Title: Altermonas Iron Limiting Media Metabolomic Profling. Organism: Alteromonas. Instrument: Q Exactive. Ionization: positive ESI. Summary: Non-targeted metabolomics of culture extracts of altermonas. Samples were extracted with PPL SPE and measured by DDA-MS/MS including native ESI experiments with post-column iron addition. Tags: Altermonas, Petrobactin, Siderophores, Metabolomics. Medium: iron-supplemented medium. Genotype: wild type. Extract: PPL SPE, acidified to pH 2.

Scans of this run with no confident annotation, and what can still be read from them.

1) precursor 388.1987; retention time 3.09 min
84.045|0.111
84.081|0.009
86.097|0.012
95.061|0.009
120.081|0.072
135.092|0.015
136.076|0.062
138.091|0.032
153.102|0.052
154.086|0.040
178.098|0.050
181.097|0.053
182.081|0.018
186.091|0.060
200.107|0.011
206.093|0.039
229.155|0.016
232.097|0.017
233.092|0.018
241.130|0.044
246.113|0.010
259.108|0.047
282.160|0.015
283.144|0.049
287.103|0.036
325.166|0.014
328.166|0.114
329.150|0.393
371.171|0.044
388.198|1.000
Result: C19H26N5O4+; most likely C19H25N5O4 as [M+H]+. No structure assigned. Likely class: Carboxylic acids and derivatives.
Annotated peaks: 388.198 C19H26N5O4+ precursor; 371.171 C19H23N4O4+; 329.150 C18H21N2O4+; 328.166 C18H22N3O3+; 287.103 C15H15N2O4+; 283.144 C17H19N2O2+; 259.108 C14H15N2O3+; 241.130 C10H17N4O3+; 233.092 C12H13N2O3+; 232.097 C13H14NO3+; 229.155 C11H21N2O3+; 206.093 C10H12N3O2+; 186.091 C12H12NO+; 182.081 C9H12NO3+; 181.097 C9H13N2O2+; 178.098 C9H12N3O+; 154.086 C8H12NO2+; 153.102 C8H13N2O+; 138.091 C8H12NO+; 136.076 C8H10NO+; 120.081 C8H10N+; 84.045 C4H6NO+

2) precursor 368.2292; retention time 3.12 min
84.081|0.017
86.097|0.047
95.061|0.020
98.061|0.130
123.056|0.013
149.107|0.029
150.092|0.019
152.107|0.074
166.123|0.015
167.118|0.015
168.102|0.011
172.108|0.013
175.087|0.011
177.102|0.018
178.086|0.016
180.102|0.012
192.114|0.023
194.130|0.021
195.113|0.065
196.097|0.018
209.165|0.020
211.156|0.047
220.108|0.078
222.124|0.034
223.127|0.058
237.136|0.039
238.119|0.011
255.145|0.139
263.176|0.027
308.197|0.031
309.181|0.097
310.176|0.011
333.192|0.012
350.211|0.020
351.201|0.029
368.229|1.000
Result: Ranked ion formulas (unconfirmed): C17H30N5O4+ (score 0.76, explains 87%). Top candidate: [M+H]+ of C17H29N5O4. If C17H30N5O4+: fragment formulas: 333.192 C17H25N4O3+, 310.176 C15H24N3O4+, 309.181 C16H25N2O4+, 308.197 C16H26N3O3+, 263.176 C15H23N2O2+, 255.145 C11H19N4O3+, 238.119 C11H16N3O3+, 237.136 C11H17N4O2+, 222.124 C11H16N3O2+, 220.108 C11H14N3O2+, 211.156 C10H19N4O+, 209.165 C12H21N2O+, 196.097 C10H14NO3+, 195.113 C10H15N2O2+, 192.114 C10H14N3O+, 180.102 C10H14NO2+, 178.086 C10H12NO2+, 177.102 C10H13N2O+, 175.087 C10H11N2O+, 172.108 C7H14N3O2+, 168.102 C9H14NO2+, 167.118 C9H15N2O+, 166.123 C10H16NO+, 152.107 C9H14NO+, 150.092 C9H12NO+, 149.107 C9H13N2+, 123.056 C6H7N2O+, 98.061 C5H8NO+, 95.061 C5H7N2+, 86.097 C5H12N+, 84.081 C5H10N+.

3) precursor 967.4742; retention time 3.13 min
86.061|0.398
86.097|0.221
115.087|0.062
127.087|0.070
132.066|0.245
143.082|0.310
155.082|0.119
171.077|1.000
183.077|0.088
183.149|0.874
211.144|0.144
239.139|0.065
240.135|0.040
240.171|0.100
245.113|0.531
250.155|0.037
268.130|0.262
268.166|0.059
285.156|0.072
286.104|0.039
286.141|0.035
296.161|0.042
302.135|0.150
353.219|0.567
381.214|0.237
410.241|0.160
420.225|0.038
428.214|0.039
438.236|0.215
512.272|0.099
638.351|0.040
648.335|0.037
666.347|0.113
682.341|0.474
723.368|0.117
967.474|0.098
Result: Fragments with one fitting formula: 171.077 C7H11N2O3+, 143.082 C6H11N2O2+, 132.066 C5H10NO3+, 127.087 C6H11N2O+, 115.087 C5H11N2O+, 86.097 C5H12N+, 86.061 C4H8NO+. Often a marker: 86.097 (leucine or isoleucine immonium); isomers are possible.

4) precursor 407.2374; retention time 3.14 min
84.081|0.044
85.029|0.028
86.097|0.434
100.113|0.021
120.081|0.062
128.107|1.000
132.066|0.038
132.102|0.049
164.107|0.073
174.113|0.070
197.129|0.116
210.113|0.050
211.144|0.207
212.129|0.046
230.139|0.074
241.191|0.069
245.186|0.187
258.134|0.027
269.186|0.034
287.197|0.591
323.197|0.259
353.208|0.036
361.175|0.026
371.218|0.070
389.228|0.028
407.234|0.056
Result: Tentative composition C18H35N2O8+. A better scan would help confirm this.
Annotated peaks: 371.218 C18H31N2O6+; 323.197 C17H27N2O4+; 287.197 C14H27N2O4+; 245.186 C12H25N2O3+; 241.191 C13H25N2O2+; 230.139 C11H20NO4+; 212.129 C11H18NO3+; 211.144 C11H19N2O2+; 210.113 C11H16NO3+; 197.129 C10H17N2O2+; 174.113 C8H16NO3+; 164.107 C10H14NO+; 132.102 C6H14NO2+; 128.107 C7H14NO+; 120.081 C8H10N+; 86.097 C5H12N+; 84.081 C5H10N+

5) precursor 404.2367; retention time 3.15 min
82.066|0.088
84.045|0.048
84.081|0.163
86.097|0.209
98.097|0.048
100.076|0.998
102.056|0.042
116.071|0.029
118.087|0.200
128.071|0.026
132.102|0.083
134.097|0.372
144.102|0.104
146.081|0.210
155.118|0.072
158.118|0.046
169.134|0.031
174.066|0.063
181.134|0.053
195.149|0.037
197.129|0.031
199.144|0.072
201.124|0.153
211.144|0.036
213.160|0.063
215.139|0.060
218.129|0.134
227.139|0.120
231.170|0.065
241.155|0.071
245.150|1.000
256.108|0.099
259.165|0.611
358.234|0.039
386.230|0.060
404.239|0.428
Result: Fragments with one fitting formula: 146.081 C6H12NO3+, 144.102 C7H14NO2+, 134.097 C9H12N+, 132.102 C6H14NO2+, 118.087 C5H12NO2+, 100.076 C5H10NO+, 86.097 C5H12N+, 84.081 C5H10N+, 82.066 C5H8N+. Often a marker: 86.097 (leucine or isoleucine immonium), 84.081 (lysine or pipecolate immonium); isomers are possible.

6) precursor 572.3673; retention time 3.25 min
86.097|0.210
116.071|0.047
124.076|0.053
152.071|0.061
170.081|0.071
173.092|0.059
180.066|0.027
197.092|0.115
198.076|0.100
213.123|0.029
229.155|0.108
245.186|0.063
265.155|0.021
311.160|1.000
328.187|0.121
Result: Fragments with one fitting formula: 173.092 C7H13N2O3+, 124.076 C7H10NO+, 86.097 C5H12N+. Often a marker: 86.097 (leucine or isoleucine immonium); isomers are possible. Ranked ion formulas (unconfirmed): C27H50N5O8+ (score 0.10, explains 100%).

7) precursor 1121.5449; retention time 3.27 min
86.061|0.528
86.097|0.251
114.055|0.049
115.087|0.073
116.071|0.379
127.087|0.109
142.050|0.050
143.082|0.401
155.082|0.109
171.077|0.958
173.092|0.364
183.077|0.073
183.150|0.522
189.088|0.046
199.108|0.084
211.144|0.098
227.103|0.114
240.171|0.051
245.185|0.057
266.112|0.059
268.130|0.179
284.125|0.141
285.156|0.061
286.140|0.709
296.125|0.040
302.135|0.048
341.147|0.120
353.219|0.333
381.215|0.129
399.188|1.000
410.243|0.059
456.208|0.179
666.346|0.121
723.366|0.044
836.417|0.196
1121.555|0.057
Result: Fragments with one fitting formula: 173.092 C7H13N2O3+, 171.077 C7H11N2O3+, 155.082 C7H11N2O2+, 143.082 C6H11N2O2+, 127.087 C6H11N2O+, 116.071 C5H10NO2+, 115.087 C5H11N2O+, 86.097 C5H12N+, 86.061 C4H8NO+. Often a marker: 86.097 (leucine or isoleucine immonium); isomers are possible.

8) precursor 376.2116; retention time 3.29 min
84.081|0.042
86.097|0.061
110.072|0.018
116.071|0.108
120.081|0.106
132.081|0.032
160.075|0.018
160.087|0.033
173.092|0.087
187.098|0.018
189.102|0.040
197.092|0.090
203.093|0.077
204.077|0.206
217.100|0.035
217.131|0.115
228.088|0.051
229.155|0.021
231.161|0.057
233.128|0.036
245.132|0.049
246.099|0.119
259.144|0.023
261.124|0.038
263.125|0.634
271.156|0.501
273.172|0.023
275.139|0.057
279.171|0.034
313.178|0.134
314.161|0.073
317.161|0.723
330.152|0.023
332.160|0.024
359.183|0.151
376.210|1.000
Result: Fragments with one fitting formula: 173.092 C7H13N2O3+, 120.081 C8H10N+, 116.071 C5H10NO2+, 86.097 C5H12N+, 84.081 C5H10N+.

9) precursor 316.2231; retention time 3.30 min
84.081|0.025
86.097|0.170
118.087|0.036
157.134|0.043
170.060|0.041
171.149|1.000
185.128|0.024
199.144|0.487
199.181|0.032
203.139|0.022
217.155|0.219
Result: [M+H]+ of C15H29N3O4; a weak lead is CC(C)C(N)C(=O)NC(C(=O)NC(C(=O)O)C(C)C)C(C)C or something close to it.
Annotated peaks: 217.155 C10H21N2O3+; 199.144 C10H19N2O2+; 171.149 C9H19N2O+; 170.060 C11H8NO+; 157.134 C8H17N2O+; 86.097 C5H12N+
Structure candidates for C15H29N3O4 [M+H]+, most likely first: 44% CC(C)C(N)C(=O)NC(C(=O)NC(C(=O)O)C(C)C)C(C)C; 56% none of these

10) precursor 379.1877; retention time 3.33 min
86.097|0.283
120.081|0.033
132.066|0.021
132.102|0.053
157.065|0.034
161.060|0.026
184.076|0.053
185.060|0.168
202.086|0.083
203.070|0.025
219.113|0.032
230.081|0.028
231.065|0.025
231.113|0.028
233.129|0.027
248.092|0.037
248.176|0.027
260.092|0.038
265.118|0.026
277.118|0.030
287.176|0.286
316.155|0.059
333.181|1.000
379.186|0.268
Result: C19H27N2O6+; most likely C19H26N2O6 as [M+H]+. No structure assigned.
Annotated peaks: 379.186 C19H27N2O6+ precursor; 333.181 C18H25N2O4+; 316.155 C18H22NO4+; 287.176 C17H23N2O2+; 202.086 C12H12NO2+; 185.060 C12H9O2+; 184.076 C12H10NO+; 132.102 C6H14NO2+; 86.097 C5H12N+

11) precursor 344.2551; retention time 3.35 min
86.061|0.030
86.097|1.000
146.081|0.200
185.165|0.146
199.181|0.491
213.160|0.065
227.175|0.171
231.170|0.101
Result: [M+H]+ of C17H33N3O4; a weak lead is Val-Leu-Ile, CCC(C)C(NC(=O)C(CC(C)C)NC(=O)C(N)C(C)C)C(=O)O or something close to it. Likely class: Polypeptides.
Annotated peaks: 231.170 C11H23N2O3+; 227.175 C12H23N2O2+; 213.160 C11H21N2O2+; 199.181 C11H23N2O+; 185.165 C10H21N2O+; 146.081 C6H12NO3+; 86.097 C5H12N+

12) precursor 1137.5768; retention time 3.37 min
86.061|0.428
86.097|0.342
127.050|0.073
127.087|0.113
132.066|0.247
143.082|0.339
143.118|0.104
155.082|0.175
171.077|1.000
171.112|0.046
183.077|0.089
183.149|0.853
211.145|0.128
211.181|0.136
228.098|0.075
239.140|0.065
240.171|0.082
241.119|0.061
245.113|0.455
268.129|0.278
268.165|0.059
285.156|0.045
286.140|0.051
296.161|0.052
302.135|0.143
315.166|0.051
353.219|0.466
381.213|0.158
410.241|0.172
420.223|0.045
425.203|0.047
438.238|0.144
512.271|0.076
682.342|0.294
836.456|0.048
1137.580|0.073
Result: Fragments with one fitting formula: 171.077 C7H11N2O3+, 155.082 C7H11N2O2+, 143.118 C7H15N2O+, 143.082 C6H11N2O2+, 132.066 C5H10NO3+, 127.087 C6H11N2O+, 127.050 C5H7N2O2+, 86.097 C5H12N+, 86.061 C4H8NO+. Often a marker: 86.097 (leucine or isoleucine immonium); isomers are possible.

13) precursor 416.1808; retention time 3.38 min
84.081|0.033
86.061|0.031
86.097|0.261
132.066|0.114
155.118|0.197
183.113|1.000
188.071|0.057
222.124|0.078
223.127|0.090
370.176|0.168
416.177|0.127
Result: Losses from the precursor: CH2O2 to 370.176. Fragments with one fitting formula: 155.118 C8H15N2O+, 132.066 C5H10NO3+, 86.097 C5H12N+. Often a marker: 86.097 (leucine or isoleucine immonium); isomers are possible. Ranked ion formulas (unconfirmed): C21H26N3O6+ (score 0.22, explains 92%).

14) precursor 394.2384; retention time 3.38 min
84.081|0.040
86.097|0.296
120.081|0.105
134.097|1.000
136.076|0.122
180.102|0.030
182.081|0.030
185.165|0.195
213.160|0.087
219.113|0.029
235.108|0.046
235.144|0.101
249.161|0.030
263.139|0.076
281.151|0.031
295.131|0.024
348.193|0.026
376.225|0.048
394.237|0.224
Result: Fragments with one fitting formula: 136.076 C8H10NO+, 134.097 C9H12N+, 120.081 C8H10N+, 86.097 C5H12N+. Often a marker: 86.097 (leucine or isoleucine immonium); isomers are possible.

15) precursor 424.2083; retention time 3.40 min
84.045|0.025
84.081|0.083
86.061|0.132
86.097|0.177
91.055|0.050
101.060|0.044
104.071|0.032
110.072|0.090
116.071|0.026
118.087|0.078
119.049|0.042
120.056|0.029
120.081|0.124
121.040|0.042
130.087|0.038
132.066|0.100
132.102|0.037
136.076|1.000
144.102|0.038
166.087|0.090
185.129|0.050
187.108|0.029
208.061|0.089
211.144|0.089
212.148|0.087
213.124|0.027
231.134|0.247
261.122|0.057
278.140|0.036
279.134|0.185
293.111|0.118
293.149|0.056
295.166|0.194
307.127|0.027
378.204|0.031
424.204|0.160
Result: Tentative composition C20H30N3O7+. This spectrum alone may not be enough to confirm it.
Annotated peaks: 424.204 C20H30N3O7+ precursor; 295.166 C15H23N2O4+; 293.149 C15H21N2O4+; 279.134 C14H19N2O4+; 231.134 C10H19N2O4+; 211.144 C11H19N2O2+; 208.061 C10H10NO4+; 185.129 C9H17N2O2+; 166.087 C9H12NO2+; 136.076 C8H10NO+; 132.066 C5H10NO3+; 121.040 C6H5N2O+; 120.081 C8H10N+; 119.049 C8H7O+; 118.087 C5H12NO2+; 110.072 C5H8N3+; 101.060 C5H9O2+; 91.055 C7H7+; 86.097 C5H12N+; 86.061 C4H8NO+; 84.081 C5H10N+
Structure candidates for C20H29N3O7 [M+H]+, most likely first: 26% Tyr-Leu-Glu, CC(C)CC(NC(=O)C(N)Cc1ccc(O)cc1)C(=O)NC(CCC(=O)O)C(=O)O; 3% Tyr-Ile-Glu, CCC(C)C(NC(=O)C(N)Cc1ccc(O)cc1)C(=O)NC(CCC(=O)O)C(=O)O; 71% none of these

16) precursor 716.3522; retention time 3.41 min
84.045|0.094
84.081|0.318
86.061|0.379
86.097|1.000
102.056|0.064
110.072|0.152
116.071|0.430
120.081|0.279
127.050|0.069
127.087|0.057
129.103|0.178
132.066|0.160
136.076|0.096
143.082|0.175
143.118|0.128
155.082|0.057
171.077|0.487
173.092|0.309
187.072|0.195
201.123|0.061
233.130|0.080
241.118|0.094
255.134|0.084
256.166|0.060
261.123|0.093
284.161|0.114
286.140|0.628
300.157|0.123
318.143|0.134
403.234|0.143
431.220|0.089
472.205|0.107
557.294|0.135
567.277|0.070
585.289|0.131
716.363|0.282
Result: Fragments with one fitting formula: 173.092 C7H13N2O3+, 171.077 C7H11N2O3+, 155.082 C7H11N2O2+, 143.118 C7H15N2O+, 143.082 C6H11N2O2+, 136.076 C8H10NO+, 132.066 C5H10NO3+, 129.103 C6H13N2O+, 127.087 C6H11N2O+, 127.050 C5H7N2O2+, 120.081 C8H10N+, 116.071 C5H10NO2+, 102.056 C4H8NO2+, 86.097 C5H12N+, 86.061 C4H8NO+, 84.081 C5H10N+, 84.045 C4H6NO+. Often a marker: 120.081 (phenylalanine immonium), 86.097 (leucine or isoleucine immonium), 84.081 (lysine or pipecolate immonium); isomers are possible.
